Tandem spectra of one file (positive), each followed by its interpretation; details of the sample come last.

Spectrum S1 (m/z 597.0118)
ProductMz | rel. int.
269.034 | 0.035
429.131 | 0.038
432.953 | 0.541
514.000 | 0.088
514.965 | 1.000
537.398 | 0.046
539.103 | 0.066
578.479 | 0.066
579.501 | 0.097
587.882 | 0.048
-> Likely salt cluster ion: C14H21O14Na8+. This scan alone may not settle the call. Retention 2.7 min.

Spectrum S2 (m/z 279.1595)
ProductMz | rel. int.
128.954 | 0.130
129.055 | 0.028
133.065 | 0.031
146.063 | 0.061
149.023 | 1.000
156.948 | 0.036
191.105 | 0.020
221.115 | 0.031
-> Best ion formula, uncertain: C16H23O4+. This scan alone may not settle the call. Retention 2.7 min.
Peak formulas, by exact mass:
149.023 = C8H5O3+ loss of C8H18O
Candidates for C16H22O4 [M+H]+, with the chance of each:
Dibutyl phthalate, CCCCOC(=O)c1ccccc1C(=O)OCCCC, p=0.30
Diisobutyl phthalate, CC(C)COC(=O)c1ccccc1C(=O)OCC(C)C, p=0.04
MEHP, CCCCC(CC)COC(=O)c1ccccc1C(=O)O, p=0.03
not listed, p=0.63

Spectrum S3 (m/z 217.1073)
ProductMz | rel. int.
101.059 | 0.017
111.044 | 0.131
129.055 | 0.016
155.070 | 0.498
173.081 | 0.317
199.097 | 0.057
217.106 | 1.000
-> Losses from the precursor: H2O to 199.097. Ranked ion formulas (unconfirmed): C10H17O5+ (100% of fragment height). If right, neutral C10H16O5, [M+H]+. Assuming C10H17O5+: fragment formulas: 199.097 C10H15O4+, 173.081 C8H13O4+, 155.070 C8H11O3+, 111.044 C6H7O2+. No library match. Retention 2.7 min.

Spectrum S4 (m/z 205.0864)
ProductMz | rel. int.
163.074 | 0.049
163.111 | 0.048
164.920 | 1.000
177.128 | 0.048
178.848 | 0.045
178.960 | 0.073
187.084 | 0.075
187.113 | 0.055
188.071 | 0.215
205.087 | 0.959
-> Best ion formula, uncertain: C12H13O3+. This scan alone may not settle the call. Retention 2.8 min.

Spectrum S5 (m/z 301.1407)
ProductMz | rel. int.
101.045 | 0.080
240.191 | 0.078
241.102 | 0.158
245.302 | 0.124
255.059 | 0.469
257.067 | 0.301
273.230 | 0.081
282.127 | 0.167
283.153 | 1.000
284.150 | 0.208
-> The ion is C16H22NaO4+. This ion alone may not settle the call. Retention 3.0 min.

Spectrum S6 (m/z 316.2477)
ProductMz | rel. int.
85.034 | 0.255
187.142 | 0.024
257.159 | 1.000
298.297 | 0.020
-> Best ion formula, uncertain: C17H34NO4+. Much of the strong signal is not assigned to this ion. Retention 3.4 min.

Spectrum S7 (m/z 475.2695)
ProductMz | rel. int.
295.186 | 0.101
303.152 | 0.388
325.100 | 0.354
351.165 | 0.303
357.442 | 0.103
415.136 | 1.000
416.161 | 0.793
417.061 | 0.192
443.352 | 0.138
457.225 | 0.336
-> Best ion formula, uncertain: C28H35N4O3+. This scan alone may not settle the call. Much of the strong signal is not assigned to this ion. Retention 3.5 min.

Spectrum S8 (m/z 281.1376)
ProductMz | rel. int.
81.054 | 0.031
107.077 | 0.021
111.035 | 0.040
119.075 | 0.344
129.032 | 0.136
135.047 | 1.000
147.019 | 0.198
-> The ion is C15H21O5+. This scan alone may not settle the call. Much of the strong signal is not assigned to this ion. Retention 4.1 min.

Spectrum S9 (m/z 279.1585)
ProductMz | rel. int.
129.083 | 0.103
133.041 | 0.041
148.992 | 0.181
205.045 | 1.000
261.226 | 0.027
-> The ion is C16H23O4+. This scan alone may not settle the call. Much of the strong signal is not assigned to this ion. Retention 4.1 min.

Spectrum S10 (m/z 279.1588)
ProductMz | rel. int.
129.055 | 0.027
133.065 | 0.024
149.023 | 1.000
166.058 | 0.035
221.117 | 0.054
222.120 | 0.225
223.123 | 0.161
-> Ion C16H23O4+, likely [M+H]+ of C16H22O4; structure open. Likely class: Benzene and substituted derivatives. Retention 4.6 min.
Peak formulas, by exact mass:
149.023 = C8H5O3+ loss of C8H18O
221.117 = C13H17O3+ loss of C3H6O
Candidates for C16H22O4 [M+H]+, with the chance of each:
Dibutyl phthalate, CCCCOC(=O)c1ccccc1C(=O)OCCCC, p=0.14
Diisobutyl phthalate, CC(C)COC(=O)c1ccccc1C(=O)OCC(C)C, p=0.05
Octyl hydrogen phthalate, CCCCCCCCOC(=O)c1ccccc1C(=O)O, p=0.04
not listed, p=0.77

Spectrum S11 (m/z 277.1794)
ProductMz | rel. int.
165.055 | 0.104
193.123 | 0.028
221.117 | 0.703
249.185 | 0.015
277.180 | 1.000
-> Ion C17H25O3+, likely [M+H]+ of C17H24O3; structure open. Retention 4.7 min.
Peak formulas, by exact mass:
165.055 = C9H9O3+ loss of C8H16
221.117 = C13H17O3+ loss of C4H8
277.180 = C17H25O3+ precursor

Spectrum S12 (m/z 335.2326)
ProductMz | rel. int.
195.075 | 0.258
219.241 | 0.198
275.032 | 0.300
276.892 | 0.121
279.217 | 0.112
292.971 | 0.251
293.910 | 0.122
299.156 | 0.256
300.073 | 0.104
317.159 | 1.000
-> Best ion formula, uncertain: C19H31N2O3+. This scan alone may not settle the call. Much of the strong signal is not assigned to this ion. Retention 4.8 min.

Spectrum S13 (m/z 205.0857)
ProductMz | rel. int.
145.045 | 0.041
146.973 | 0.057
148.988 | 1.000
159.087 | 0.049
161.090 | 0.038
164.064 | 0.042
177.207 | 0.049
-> Best ion formula, uncertain: C12H13O3+. This scan alone may not settle the call. Much of the strong signal is not assigned to this ion. Retention 4.9 min.

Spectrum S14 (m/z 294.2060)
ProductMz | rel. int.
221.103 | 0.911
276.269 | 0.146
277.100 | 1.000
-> Best ion formula, uncertain: C17H28NO3+. Much of the strong signal is not assigned to this ion. Retention 5.0 min.

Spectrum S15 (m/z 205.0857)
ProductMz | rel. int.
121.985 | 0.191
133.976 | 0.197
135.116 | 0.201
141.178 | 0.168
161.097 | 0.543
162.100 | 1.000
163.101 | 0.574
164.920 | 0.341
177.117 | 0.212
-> Best ion formula, uncertain: C12H13O3+. This scan alone may not settle the call. Retention 5.2 min.

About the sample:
Source: Homo sapiens
Study design: Plasma lipidomics of two patient cohorts sampled before and one hour after an intervention: exercise treadmill testing or a planned myocardial infarction. Each patient serves as their own control.
Method: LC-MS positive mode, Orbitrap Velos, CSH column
Material: plasma
Extract: modified Folch chloroform/methanol
Study: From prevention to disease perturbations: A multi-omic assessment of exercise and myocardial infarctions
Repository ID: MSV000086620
